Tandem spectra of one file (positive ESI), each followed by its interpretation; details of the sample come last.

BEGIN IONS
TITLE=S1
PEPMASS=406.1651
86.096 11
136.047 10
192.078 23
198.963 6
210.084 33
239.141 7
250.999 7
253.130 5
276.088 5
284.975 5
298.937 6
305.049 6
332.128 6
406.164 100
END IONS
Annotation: Ion formula C19H25ClN5O3+; adduct and structure open. This scan alone may not settle the call. Retention time: 158 s.

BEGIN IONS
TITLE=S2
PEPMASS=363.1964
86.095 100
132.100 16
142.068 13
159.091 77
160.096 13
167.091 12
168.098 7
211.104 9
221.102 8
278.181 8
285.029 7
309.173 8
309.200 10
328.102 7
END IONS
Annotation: Fragments with one fitting formula: 159.091 C10H11N2+, 86.095 C5H12N+. Retention time: 160 s.

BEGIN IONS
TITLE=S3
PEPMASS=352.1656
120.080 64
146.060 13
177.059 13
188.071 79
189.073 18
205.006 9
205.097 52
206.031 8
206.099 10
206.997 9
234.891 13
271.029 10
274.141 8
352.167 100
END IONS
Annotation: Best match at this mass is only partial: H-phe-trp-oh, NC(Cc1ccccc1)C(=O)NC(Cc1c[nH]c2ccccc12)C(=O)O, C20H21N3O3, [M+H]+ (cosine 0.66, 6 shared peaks). Fragments with one fitting formula: 120.080 C8H10N+. Retention time: 160 s.

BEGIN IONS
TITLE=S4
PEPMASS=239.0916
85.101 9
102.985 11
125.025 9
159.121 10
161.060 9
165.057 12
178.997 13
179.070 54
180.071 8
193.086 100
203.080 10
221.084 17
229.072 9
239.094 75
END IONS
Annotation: Tentative formulas, best first: C12H15O5+ 0.95. If right, neutral C12H14O5, [M+H]+. Precursor loses CH2O2 to 193.086, C2H4O2 to 179.070. Fragments with one fitting formula: 85.101 C6H13+. Retention time: 162 s.

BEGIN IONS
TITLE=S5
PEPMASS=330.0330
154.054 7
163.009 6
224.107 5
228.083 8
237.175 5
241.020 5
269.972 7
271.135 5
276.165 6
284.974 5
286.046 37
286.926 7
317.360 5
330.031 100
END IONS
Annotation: Ion formula C15H14ClNNaO2S+; adduct and structure open. Another ion of the same compound would help confirm this. Retention time: 163 s.

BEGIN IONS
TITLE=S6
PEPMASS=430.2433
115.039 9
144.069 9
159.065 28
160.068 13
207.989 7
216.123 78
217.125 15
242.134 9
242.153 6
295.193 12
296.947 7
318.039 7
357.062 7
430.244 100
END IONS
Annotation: Tentative composition C21H36NO8+. Retention time: 163 s.

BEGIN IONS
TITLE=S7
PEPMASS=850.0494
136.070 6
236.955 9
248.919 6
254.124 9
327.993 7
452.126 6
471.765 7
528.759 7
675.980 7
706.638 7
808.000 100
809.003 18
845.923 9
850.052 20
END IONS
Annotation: Precursor loses C3H6 to 808.000. Retention time: 164 s.

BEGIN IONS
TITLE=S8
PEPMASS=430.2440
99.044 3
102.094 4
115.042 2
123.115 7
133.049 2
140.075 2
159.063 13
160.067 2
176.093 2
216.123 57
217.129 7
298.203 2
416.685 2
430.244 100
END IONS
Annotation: Tentatively COC(=O)CCC(=O)OCCN1C(C)(C)CC(OC(=O)CCC(=O)OC)CC1(C)C (C21H35NO8, [M+H]+). Likely class: Carboxylic acids and derivatives. This scan alone may not settle the call. Retention time: 165 s.
Structure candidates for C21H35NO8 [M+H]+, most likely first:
  COC(=O)CCC(=O)OCCN1C(C)(C)CC(OC(=O)CCC(=O)OC)CC1(C)C 63%
  other 37%

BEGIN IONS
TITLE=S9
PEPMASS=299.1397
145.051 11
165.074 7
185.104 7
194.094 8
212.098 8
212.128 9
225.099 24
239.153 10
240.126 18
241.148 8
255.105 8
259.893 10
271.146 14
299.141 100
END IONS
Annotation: Unknown. Retention time: 166 s.

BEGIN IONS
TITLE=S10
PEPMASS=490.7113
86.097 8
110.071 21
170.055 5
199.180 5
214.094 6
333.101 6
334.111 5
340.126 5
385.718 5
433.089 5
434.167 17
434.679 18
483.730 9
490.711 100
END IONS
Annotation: Fragments with one fitting formula: 110.071 C5H8N3+, 86.097 C5H12N+. Retention time: 169 s.

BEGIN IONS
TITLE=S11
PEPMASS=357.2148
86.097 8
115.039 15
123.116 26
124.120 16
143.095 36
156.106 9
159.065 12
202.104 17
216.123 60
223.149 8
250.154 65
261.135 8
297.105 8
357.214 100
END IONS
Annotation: Fragments with one fitting formula: 123.116 C9H15+, 115.039 C5H7O3+. Retention time: 170 s.

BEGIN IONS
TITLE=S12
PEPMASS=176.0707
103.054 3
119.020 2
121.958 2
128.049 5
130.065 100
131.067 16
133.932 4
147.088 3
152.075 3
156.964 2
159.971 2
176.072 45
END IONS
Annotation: Ion C10H10NO2+, likely [M+H]+ of C10H9NO2; structure open. This scan alone may not settle the call. Retention time: 172 s.
Structure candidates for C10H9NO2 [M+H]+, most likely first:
  Indole-3-acetic acid, O=C(O)Cc1c[nH]c2ccccc12 25%
  3,4-dihydroisoquinoline-3-carboxylic acid, O=C(O)C1Cc2ccccc2C=N1 4%
  other 71%

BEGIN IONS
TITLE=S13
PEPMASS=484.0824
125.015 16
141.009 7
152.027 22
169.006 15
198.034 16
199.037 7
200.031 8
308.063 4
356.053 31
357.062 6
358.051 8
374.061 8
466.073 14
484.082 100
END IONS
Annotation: Ion formula C21H23ClNO8S+; adduct and structure open. Retention time: 173 s.

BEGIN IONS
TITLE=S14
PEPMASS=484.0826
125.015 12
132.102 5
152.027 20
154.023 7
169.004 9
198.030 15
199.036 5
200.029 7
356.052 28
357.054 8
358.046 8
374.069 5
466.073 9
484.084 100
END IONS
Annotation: [M+H]+ of C21H22ClNO8S; a weak lead is O=C(O)C1OC(OC(=O)C(c2ccccc2Cl)N2CCc3sccc3C2)C(O)C(O)C1O or something close to it. Likely class: Organooxygen compounds. Retention time: 174 s.
Structure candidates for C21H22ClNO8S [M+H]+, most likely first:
  O=C(O)C1OC(OC(=O)C(c2ccccc2Cl)N2CCc3sccc3C2)C(O)C(O)C1O 44%
  other 56%

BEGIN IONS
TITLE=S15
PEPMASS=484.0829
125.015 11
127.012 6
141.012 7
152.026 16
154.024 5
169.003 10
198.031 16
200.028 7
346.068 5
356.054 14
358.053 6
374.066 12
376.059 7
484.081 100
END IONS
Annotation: [M+H]+ of C21H22ClNO8S; a weak lead is O=C(O)C1OC(OC(=O)C(c2ccccc2Cl)N2CCc3sccc3C2)C(O)C(O)C1O or something close to it. Likely class: Organooxygen compounds. Retention time: 178 s.
Structure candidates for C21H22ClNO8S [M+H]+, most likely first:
  O=C(O)C1OC(OC(=O)C(c2ccccc2Cl)N2CCc3sccc3C2)C(O)C(O)C1O 45%
  other 55%

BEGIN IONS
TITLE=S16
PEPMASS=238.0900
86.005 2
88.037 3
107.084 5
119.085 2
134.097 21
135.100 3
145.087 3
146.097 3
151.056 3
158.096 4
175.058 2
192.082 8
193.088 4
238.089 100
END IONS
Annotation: Tentative composition C12H16NO2S+. This scan alone may not settle the call. Retention time: 179 s.
Structure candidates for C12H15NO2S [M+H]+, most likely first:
  2-(4-ethylphenyl)-1,3-thiazolidine-4-carboxylic acid, CCc1ccc(C2NC(C(=O)O)CS2)cc1 18%
  2-(3,4-dimethylphenyl)-1,3-thiazolidine-4-carboxylic acid, Cc1ccc(C2NC(C(=O)O)CS2)cc1C 3%
  other 79%

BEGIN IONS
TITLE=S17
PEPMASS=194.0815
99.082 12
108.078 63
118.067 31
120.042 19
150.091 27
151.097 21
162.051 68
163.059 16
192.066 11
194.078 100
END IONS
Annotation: Precursor loses CO2 to 150.091. Fragments with one fitting formula: 150.091 C9H12NO+. Retention time: 179 s.

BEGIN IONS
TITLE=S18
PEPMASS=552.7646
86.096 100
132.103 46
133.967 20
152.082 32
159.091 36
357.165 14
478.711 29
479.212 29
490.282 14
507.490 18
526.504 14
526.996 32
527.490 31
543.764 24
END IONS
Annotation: Fragments with one fitting formula: 159.091 C10H11N2+, 86.096 C5H12N+. Retention time: 185 s.

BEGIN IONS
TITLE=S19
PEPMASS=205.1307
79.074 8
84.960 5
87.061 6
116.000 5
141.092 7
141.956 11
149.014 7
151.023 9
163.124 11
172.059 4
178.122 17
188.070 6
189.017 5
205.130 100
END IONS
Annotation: Ion formula C10H18N2NaO+; adduct and structure open. This scan alone may not settle the call. Retention time: 188 s.

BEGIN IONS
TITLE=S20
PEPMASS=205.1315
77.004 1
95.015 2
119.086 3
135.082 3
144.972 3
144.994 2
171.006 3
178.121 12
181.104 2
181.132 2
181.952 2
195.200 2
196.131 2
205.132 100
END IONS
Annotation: Ion formula C10H18N2NaO+; adduct and structure open. This scan alone may not settle the call. Retention time: 189 s.

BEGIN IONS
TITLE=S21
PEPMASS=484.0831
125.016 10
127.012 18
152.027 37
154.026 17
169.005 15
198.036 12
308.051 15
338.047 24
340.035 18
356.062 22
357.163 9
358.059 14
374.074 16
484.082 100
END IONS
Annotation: Likely O=C(O)C1OC(OC(=O)C(c2ccccc2Cl)N2CCc3sccc3C2)C(O)C(O)C1O or a close isomer (C21H22ClNO8S, [M+H]+). Likely class: Organooxygen compounds. Retention time: 189 s.
Structure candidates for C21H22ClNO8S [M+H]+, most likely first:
  O=C(O)C1OC(OC(=O)C(c2ccccc2Cl)N2CCc3sccc3C2)C(O)C(O)C1O 83%
  other 17%

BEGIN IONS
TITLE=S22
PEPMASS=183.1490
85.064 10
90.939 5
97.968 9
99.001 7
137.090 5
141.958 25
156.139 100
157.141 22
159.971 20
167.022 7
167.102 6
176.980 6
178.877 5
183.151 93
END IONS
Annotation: Precursor loses HCN to 156.139. Fragments with one fitting formula: 156.139 C9H18NO+. Retention time: 190 s.

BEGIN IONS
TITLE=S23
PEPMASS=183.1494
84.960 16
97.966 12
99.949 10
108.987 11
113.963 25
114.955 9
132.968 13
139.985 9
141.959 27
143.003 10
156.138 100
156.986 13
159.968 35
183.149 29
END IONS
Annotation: Tentative composition C10H19N2O+. Much of the strong signal is not assigned to this ion. Retention time: 191 s.

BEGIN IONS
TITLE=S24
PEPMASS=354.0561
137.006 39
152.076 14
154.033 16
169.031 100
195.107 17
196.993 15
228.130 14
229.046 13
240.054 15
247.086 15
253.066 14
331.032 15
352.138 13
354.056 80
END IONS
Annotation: Tentative composition C16H17ClNO4S+. Retention time: 192 s.

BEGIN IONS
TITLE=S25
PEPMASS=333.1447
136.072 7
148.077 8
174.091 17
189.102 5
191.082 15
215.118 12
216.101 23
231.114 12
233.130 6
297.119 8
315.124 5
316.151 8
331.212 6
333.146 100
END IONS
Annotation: Tentative formulas, best first: C17H21N2O5+ 0.39. Retention time: 193 s.

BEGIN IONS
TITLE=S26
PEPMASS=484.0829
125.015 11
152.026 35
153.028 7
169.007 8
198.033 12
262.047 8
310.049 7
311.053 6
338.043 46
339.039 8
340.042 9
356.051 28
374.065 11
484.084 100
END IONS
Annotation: Ion C21H23ClNO8S+, likely [M+H]+ of C21H22ClNO8S; structure open. Likely class: Organooxygen compounds. Retention time: 193 s.
Structure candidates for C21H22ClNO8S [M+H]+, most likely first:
  O=C(O)C1OC(OC(=O)C(c2ccccc2Cl)N2CCc3sccc3C2)C(O)C(O)C1O 57%
  other 43%

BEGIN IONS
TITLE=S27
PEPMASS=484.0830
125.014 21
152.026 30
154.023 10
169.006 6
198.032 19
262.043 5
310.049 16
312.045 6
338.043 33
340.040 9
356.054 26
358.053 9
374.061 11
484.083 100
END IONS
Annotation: Ion C21H23ClNO8S+, likely [M+H]+ of C21H22ClNO8S; structure open. Retention time: 194 s.
Structure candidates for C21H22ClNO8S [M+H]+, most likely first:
  O=C(O)C1OC(OC(=O)C(c2ccccc2Cl)N2CCc3sccc3C2)C(O)C(O)C1O 57%
  other 43%

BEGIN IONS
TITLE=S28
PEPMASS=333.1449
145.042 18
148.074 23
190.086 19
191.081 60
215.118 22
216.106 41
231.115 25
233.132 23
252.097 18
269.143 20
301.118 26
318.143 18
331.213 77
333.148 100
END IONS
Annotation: Precursor loses CH4O to 301.118. Retention time: 194 s.

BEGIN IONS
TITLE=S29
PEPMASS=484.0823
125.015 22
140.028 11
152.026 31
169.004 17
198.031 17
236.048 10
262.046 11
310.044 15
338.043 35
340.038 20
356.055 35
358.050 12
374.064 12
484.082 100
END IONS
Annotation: Ion C21H23ClNO8S+, likely [M+H]+ of C21H22ClNO8S; structure open. Likely class: Organooxygen compounds. Retention time: 195 s.
Structure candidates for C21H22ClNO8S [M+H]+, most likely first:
  O=C(O)C1OC(OC(=O)C(c2ccccc2Cl)N2CCc3sccc3C2)C(O)C(O)C1O 56%
  other 44%

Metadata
Source: Homo sapiens
Mass spectrometer: maXis 4G
Preparation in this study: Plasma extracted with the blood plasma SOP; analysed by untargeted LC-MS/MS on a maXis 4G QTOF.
Material: blood plasma
Clinical group: liver cirrhosis
Study: Nobel twin study blood plasma
Keywords: blood, serum, twins, NAFLD, Cirrhosis
